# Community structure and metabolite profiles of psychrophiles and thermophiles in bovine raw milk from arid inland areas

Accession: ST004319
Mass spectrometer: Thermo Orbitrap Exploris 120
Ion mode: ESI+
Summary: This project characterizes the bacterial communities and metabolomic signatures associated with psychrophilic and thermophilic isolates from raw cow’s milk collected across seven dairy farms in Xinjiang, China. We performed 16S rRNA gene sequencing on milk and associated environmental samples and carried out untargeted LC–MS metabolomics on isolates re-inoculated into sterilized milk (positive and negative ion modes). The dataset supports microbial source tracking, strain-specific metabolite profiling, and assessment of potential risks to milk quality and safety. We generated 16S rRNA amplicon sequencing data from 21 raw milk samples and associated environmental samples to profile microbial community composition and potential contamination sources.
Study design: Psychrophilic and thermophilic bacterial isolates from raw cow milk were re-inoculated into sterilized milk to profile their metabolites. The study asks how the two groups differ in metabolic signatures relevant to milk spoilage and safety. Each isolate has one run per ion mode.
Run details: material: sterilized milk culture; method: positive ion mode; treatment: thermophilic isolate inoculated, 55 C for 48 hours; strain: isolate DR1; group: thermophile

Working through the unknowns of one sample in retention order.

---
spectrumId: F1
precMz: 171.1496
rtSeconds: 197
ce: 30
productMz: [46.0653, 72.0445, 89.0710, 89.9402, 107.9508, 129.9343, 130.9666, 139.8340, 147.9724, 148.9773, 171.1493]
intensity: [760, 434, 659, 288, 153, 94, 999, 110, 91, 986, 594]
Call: Ion formula probably C9H19N2O+.

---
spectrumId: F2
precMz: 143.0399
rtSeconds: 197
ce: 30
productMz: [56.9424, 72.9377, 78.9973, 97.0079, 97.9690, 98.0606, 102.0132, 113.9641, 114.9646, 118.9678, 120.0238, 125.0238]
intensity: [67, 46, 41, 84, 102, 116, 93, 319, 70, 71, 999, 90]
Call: Fragments with one fitting formula: 98.0606 C5H8NO+. No formula scored well. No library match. The spectrum may be mixed.

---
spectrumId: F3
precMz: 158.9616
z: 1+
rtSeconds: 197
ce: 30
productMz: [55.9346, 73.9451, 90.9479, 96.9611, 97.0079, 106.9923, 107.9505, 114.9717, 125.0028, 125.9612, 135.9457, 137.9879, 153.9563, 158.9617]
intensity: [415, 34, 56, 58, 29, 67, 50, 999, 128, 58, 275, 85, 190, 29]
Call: Reads as inorganic or metal-containing ion.

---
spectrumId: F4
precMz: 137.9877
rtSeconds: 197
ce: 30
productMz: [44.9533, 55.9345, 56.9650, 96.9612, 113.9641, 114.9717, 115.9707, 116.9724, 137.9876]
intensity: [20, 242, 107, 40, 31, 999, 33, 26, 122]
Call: Reads as inorganic or metal-containing ion.

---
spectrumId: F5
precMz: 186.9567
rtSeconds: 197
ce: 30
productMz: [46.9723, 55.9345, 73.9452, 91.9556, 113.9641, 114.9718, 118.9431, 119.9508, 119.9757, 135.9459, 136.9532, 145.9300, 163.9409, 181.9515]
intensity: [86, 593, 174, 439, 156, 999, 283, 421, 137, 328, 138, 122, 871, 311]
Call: Reads as inorganic or metal-containing ion.

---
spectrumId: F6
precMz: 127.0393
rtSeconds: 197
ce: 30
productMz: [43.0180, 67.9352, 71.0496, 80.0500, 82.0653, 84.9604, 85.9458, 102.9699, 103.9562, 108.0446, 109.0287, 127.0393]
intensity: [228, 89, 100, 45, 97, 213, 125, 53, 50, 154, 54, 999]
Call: Composition C6H7O3+; not identified further.

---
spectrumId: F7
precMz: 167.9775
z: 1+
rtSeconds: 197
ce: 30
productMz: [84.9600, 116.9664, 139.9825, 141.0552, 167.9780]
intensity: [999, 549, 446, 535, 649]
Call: Reads as inorganic or metal-containing ion.

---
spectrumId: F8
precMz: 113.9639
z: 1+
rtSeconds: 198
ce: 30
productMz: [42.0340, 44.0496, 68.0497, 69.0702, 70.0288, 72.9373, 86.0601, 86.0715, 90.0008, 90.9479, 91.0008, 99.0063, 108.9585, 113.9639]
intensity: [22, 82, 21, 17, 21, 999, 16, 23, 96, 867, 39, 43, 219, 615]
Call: Likely iron adduct ion: FeC2H4NO+.
